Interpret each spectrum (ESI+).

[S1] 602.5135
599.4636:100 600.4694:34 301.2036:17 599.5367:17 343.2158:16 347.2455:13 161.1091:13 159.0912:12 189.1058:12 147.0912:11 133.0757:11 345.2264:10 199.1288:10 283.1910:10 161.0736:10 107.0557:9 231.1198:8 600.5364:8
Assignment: Small ions: 159.0912 C10H11N2+, 147.0912 C9H11N2+, 133.0757 C8H9N2+. Formula: undetermined. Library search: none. Eluted at 10.2 min.

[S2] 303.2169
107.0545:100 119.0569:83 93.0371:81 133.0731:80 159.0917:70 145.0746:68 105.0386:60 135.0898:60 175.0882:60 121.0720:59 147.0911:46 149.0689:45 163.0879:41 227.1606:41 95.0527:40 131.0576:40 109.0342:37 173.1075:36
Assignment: Small ions: 173.1075 C11H13N2+, 159.0917 C10H11N2+. Commonly read as 159.0917 (tryptophan immonium), though other structures fit. Formula: undetermined. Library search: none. Eluted at 12.5 min.

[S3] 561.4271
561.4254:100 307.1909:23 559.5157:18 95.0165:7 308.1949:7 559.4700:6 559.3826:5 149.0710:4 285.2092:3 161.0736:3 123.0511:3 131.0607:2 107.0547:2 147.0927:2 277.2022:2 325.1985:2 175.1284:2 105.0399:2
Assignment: Small ions: 131.0607 C8H7N2+. Formula: undetermined. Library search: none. Eluted at 10.7 min.

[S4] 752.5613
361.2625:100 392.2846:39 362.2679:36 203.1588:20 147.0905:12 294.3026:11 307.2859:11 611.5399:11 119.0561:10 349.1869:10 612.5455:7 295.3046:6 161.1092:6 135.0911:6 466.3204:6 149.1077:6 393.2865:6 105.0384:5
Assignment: Mass differences fit C2H8NO4P to 611.5399. Small ions: 149.1077 C9H13N2+. Formula: undetermined. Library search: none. Eluted at 12.1 min.

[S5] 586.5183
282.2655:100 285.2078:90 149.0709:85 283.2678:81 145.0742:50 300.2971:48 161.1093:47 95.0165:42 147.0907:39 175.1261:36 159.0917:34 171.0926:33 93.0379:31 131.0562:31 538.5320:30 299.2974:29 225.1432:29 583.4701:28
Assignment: Small ions: 159.0917 C10H11N2+. Commonly read as 159.0917 (tryptophan immonium), though other structures fit. Formula: undetermined. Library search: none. Eluted at 11.1 min.

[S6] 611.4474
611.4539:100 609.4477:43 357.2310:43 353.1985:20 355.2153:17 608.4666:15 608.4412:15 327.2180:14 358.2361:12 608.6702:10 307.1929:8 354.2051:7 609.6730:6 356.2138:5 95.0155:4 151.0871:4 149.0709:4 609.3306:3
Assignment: Small ions: 151.0871 C8H11N2O+. Formula: undetermined. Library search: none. Eluted at 10.5 min.

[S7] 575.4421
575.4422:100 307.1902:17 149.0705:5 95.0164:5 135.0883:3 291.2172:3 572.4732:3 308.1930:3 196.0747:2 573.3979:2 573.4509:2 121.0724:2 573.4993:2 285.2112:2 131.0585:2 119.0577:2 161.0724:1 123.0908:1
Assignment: Small ions: 149.0705 C8H9N2O+. Formula: undetermined. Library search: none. Eluted at 10.9 min.

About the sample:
Organism: Lobophytum sp.
Acquired on: maXis
Material: soft coral extract
Dataset: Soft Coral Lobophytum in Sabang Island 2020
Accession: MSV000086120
